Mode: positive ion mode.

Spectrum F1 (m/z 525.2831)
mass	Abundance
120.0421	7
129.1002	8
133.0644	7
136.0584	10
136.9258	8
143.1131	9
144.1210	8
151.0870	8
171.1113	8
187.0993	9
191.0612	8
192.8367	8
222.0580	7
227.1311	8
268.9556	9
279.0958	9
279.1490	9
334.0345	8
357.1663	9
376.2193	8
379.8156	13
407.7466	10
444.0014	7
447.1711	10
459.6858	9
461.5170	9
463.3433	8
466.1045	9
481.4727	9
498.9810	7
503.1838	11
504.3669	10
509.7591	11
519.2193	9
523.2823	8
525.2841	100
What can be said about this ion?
Tentative composition C22H46NaO12+. This ion alone may not settle the call. tR 2.8 min.

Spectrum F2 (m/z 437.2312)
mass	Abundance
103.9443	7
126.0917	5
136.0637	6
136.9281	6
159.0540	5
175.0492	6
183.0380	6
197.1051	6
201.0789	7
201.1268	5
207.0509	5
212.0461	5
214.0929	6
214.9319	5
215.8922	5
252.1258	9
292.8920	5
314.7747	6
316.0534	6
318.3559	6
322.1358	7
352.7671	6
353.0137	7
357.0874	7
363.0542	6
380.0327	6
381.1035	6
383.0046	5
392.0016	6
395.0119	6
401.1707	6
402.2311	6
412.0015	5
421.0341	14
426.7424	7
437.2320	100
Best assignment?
Tentative composition C18H38NaO10+. This ion alone may not settle the call. tR 2.6 min.

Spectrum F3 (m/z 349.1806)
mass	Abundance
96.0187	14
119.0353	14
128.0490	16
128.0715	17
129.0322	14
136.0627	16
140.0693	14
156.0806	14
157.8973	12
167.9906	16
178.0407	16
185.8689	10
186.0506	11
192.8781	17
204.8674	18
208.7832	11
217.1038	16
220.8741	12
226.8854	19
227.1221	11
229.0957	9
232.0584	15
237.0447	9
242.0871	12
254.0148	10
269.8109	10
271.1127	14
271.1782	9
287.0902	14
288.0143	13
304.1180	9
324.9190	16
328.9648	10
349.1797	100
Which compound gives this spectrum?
Tentative composition C14H30NaO8+. This ion alone may not settle the call. Some main peaks are unassigned, so the spectrum may be mixed. tR 2.3 min.

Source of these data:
Source: Cutibacterium acnes
MS platform: maXis
Medium: LB
Study: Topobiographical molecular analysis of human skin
